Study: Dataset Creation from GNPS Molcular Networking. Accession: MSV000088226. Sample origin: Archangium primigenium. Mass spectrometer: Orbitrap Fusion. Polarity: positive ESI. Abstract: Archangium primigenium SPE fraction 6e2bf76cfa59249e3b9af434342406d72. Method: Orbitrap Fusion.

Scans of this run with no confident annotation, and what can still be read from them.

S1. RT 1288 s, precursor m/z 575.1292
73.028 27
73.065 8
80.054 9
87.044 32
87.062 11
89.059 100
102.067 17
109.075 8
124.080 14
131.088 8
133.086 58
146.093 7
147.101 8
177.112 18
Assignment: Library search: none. No formula scored well. Fragments with one fitting formula: 147.101 C7H15O3+, 133.086 C6H13O3+, 89.059 C4H9O2+, 87.044 C4H7O2+, 73.065 C4H9O+, 73.028 C3H5O2+.

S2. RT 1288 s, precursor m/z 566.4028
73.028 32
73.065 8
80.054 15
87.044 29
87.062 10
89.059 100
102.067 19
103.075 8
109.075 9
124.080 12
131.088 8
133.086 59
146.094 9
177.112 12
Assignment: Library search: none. Formula candidates: C32H56NO7+ (76% of fragment height). If C32H56NO7+: assigned ions: 103.075 C5H11O2+, 87.044 C4H7O2+, 73.065 C4H9O+, 73.028 C3H5O2+.

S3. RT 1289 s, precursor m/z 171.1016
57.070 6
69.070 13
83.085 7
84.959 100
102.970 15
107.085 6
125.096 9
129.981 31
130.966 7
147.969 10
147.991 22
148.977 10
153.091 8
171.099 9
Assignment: Ion formula probably C9H15O3+. This ion alone may not settle the call. Much of the strong signal is not assigned to this ion.

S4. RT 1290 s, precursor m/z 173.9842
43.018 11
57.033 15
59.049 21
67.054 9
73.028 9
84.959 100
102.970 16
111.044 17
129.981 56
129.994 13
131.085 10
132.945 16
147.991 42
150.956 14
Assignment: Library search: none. No formula scored well. Losses from the precursor: CO2 to 129.994. Fragments with one fitting formula: 43.018 C2H3O+.

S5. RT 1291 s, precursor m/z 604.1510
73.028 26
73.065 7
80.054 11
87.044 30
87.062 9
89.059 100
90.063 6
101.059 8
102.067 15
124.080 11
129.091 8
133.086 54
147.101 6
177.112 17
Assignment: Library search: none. No formula scored well. Fragments with one fitting formula: 147.101 C7H15O3+, 133.086 C6H13O3+, 129.091 C7H13O2+, 101.059 C5H9O2+, 89.059 C4H9O2+, 87.044 C4H7O2+, 73.065 C4H9O+, 73.028 C3H5O2+.

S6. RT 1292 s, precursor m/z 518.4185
59.049 27 C3H7O+
73.028 34 C3H5O2+
80.054 20
81.070 15 C6H9+
87.044 30 C4H7O2+
89.059 100
107.085 14 C8H11+
109.101 14 C8H13+
119.085 14 C9H11+
124.080 18
125.096 14 C8H13O+
133.085 57
299.061 50
344.976 13
Assignment: Ion C32H56NO4+, likely [M+NH4]+ of C32H52O4; structure open. Estimated probability 0.89.

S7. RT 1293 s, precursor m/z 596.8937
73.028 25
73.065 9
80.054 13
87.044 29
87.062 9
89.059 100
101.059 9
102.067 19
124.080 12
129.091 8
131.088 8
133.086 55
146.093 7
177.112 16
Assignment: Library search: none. No formula scored well. Fragments with one fitting formula: 133.086 C6H13O3+, 129.091 C7H13O2+, 101.059 C5H9O2+, 89.059 C4H9O2+, 87.044 C4H7O2+, 73.065 C4H9O+, 73.028 C3H5O2+.

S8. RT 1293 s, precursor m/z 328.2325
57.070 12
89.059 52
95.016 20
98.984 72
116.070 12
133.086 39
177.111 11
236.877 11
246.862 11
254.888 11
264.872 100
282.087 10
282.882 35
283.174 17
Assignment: Ion formula probably C14H34NO7+. Much of the strong signal is not assigned to this ion.

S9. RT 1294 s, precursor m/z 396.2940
57.070 8 C4H9+
59.049 18 C3H7O+
70.065 6
71.085 6 C5H11+
85.101 8 C6H13+
87.044 41 C4H7O2+
89.059 25 C4H9O2+
101.059 100 C5H9O2+
117.091 4 C6H13O2+
133.086 14 C6H13O3+
228.203 4
Assignment: Ion C19H42NO7+, likely [M+NH4]+ of C19H38O7; structure open. Estimated probability 0.84.

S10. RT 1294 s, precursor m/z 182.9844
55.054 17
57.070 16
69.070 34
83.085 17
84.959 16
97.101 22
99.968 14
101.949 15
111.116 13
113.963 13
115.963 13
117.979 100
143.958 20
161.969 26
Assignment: Probably not a sample metabolite as such: iron adduct ion, FeC5H7N2O2+. This scan alone may not settle the call. Estimated probability 0.91.

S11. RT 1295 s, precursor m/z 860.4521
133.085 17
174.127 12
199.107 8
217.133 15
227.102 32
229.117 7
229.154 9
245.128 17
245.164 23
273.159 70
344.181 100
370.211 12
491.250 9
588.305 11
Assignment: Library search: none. No formula scored well. Fragments with one fitting formula: 174.127 C12H16N+, 133.085 C6H13O3+.

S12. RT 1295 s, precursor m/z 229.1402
57.070 13 C4H9+ (loss of C6H13NaO4)
67.054 8 C5H7+ (loss of C5H15NaO4)
69.070 8 C5H9+ (loss of C5H13NaO4)
71.049 7 C4H7O+ (loss of C6H15NaO3)
81.070 10 C6H9+ (loss of C4H13NaO4)
83.085 10 C6H11+ (loss of C4H11NaO4)
95.085 21 C7H11+ (loss of C3H11NaO4)
97.101 8 C7H13+ (loss of C3H9NaO4)
109.101 16 C8H13+ (loss of C2H9NaO4)
164.981 6
175.148 12
181.097 54
193.122 7
229.141 100 C10H22NaO4+ precursor
Assignment: Ion C10H22NaO4+, likely [M+Na]+ of C10H22O4; structure open. Class: Organooxygen compounds. This ion alone may not settle the call. Estimated probability 0.92.

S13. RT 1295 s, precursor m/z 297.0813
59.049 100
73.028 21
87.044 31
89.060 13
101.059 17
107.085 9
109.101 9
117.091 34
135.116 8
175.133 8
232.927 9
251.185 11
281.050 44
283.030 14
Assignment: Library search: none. No formula scored well. Fragments with one fitting formula: 101.059 C5H9O2+, 89.060 C4H9O2+, 87.044 C4H7O2+, 73.028 C3H5O2+, 59.049 C3H7O+.

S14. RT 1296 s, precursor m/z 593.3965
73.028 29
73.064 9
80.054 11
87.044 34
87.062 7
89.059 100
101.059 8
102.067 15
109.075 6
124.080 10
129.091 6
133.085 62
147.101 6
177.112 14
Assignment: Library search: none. No formula scored well. Fragments with one fitting formula: 147.101 C7H15O3+, 133.085 C6H13O3+, 129.091 C7H13O2+, 101.059 C5H9O2+, 89.059 C4H9O2+, 87.044 C4H7O2+, 73.064 C4H9O+, 73.028 C3H5O2+.

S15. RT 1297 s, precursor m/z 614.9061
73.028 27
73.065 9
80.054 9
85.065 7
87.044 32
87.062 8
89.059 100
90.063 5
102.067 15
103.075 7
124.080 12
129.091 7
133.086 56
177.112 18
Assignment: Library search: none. No formula scored well. Fragments with one fitting formula: 133.086 C6H13O3+, 129.091 C7H13O2+, 103.075 C5H11O2+, 89.059 C4H9O2+, 87.044 C4H7O2+, 85.065 C5H9O+, 73.065 C4H9O+, 73.028 C3H5O2+.

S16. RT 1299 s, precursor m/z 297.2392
57.033 9 C3H5O+
59.049 95 C3H7O+
69.070 13 C5H9+
73.028 23 C3H5O2+
81.070 9 C6H9+
87.044 23 C4H7O2+
89.059 15
95.085 11 C7H11+
101.059 16 C5H9O2+ (loss of C11H25NaO)
117.091 34 C6H13O2+ (loss of C10H21NaO)
147.116 8
281.050 41
283.030 16
297.239 100 C16H34NaO3+ precursor
Assignment: Ion C16H34NaO3+, likely [M+Na]+ of C16H34O3; structure open. This ion alone may not settle the call. Estimated probability 0.81.

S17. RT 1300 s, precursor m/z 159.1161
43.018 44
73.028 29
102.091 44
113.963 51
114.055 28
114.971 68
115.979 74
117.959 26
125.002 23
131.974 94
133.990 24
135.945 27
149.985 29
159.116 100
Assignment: Composition C12H15+; not identified further. This ion alone may not settle the call. Much of the strong signal is not assigned to this ion.

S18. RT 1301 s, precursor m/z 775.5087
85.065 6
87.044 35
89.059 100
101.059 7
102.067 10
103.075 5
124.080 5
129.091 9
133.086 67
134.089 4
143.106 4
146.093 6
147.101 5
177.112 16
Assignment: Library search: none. No formula scored well. Fragments with one fitting formula: 147.101 C7H15O3+, 133.086 C6H13O3+, 129.091 C7H13O2+, 103.075 C5H11O2+, 101.059 C5H9O2+, 89.059 C4H9O2+, 87.044 C4H7O2+, 85.065 C5H9O+.

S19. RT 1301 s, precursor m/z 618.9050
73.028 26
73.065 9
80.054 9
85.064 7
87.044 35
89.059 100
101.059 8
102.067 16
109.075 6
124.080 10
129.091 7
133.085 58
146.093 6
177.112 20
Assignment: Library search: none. No formula scored well. Fragments with one fitting formula: 133.085 C6H13O3+, 129.091 C7H13O2+, 101.059 C5H9O2+, 89.059 C4H9O2+, 87.044 C4H7O2+, 85.064 C5H9O+, 73.065 C4H9O+, 73.028 C3H5O2+.

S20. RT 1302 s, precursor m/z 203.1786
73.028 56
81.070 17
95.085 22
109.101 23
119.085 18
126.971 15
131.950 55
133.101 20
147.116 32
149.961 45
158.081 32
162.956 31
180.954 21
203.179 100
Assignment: Composition C15H23+; not identified further. Much of the strong signal is not assigned to this ion.

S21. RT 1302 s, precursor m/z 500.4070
59.049 100 C3H7O+
69.070 44 C5H9+
73.028 22 C3H5O2+
81.070 40 C6H9+
89.059 53
99.080 66 C6H11O+
100.084 22
107.085 23 C8H11+
109.101 34 C8H13+
117.091 28 C6H13O2+
119.085 27 C9H11+
121.101 22 C9H13+
133.086 31
157.122 24 C9H17O2+
Assignment: Ion C32H54NO3+, likely [M+NH4]+ of C32H50O3; structure open. Estimated probability 0.83.

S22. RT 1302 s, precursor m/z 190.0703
59.049 20 C3H7O+ (loss of C4H5NO4)
73.028 100 C3H5O2+ (loss of C4H7NO3)
73.065 11 C4H9O+ (loss of C3H3NO4)
117.958 5
118.966 15
133.101 5
135.945 7
144.065 78 C6H10NO3+ (loss of CH2O2)
145.101 6
145.953 6
153.955 5
162.956 26
179.982 6
180.966 10
Assignment: Ion C7H12NO5+, likely [M+H]+ of C7H11NO5; structure open. Estimated probability 0.88.

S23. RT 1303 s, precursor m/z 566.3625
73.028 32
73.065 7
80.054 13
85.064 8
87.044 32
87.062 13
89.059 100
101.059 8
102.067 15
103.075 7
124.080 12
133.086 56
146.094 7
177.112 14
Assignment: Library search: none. No formula scored well. Fragments with one fitting formula: 133.086 C6H13O3+, 103.075 C5H11O2+, 101.059 C5H9O2+, 89.059 C4H9O2+, 87.044 C4H7O2+, 85.064 C5H9O+, 73.065 C4H9O+, 73.028 C3H5O2+.

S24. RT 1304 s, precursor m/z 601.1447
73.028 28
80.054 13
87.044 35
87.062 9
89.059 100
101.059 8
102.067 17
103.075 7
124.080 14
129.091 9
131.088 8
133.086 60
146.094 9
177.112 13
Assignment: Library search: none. Formula candidates: C34H26NaO9+ (77% of fragment height). Fragments with one fitting formula: 133.086 C6H13O3+, 129.091 C7H13O2+, 103.075 C5H11O2+, 101.059 C5H9O2+, 89.059 C4H9O2+, 87.044 C4H7O2+, 73.028 C3H5O2+.

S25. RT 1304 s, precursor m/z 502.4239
59.049 100 C3H7O+
69.070 31 C5H9+
73.028 21 C3H5O2+
81.070 39 C6H9+
85.065 23 C5H9O+
89.059 59
95.085 28 C7H11+
99.080 63 C6H11O+
100.084 26
109.101 23 C8H13+
117.091 35 C6H13O2+
133.086 30
143.106 24 C8H15O2+
157.122 24 C9H17O2+
Assignment: Composition C32H56NO3+; not identified further. This scan alone may not settle the call. Estimated probability 0.94.

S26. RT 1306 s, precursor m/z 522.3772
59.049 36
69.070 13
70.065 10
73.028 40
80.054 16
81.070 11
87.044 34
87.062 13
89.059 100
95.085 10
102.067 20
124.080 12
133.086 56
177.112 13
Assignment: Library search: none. Formula candidates: C30H52NO6+ (84% of fragment height). If C30H52NO6+: peaks explained: 95.085 C7H11+, 87.044 C4H7O2+, 81.070 C6H9+, 73.028 C3H5O2+, 70.065 C4H8N+, 69.070 C5H9+, 59.049 C3H7O+.

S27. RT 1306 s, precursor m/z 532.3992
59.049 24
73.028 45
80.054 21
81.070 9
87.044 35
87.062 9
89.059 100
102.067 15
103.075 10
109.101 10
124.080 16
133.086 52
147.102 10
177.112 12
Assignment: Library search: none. No formula scored well. Fragments with one fitting formula: 133.086 C6H13O3+, 109.101 C8H13+, 103.075 C5H11O2+, 89.059 C4H9O2+, 87.044 C4H7O2+, 81.070 C6H9+, 73.028 C3H5O2+, 59.049 C3H7O+.

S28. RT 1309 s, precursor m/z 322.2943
57.070 57 C4H9+
59.049 35 C3H7O+
71.085 47 C5H11+
73.028 68 C3H5O2+
85.101 40 C6H13+
87.044 39 C4H7O2+
89.059 100
101.059 36 C5H9O2+
115.075 16 C6H11O2+
133.085 31
151.096 82 C6H15O4+ (loss of C11H25N)
171.138 39 C10H19O2+ (loss of C7H21NO2)
199.169 35
252.872 18
Assignment: [M+NH4]+ of C17H36O4; a weak lead is 2-[2-(2-undecoxyethoxy)ethoxy]ethanol, CCCCCCCCCCCOCCOCCOCCO or something close to it. Class: Organooxygen compounds. Estimated probability 0.50.

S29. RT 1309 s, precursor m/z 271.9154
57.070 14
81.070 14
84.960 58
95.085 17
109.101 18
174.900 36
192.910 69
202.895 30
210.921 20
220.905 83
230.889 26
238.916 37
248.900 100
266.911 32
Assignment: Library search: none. No formula scored well. Fragments with one fitting formula: 57.070 C4H9+.
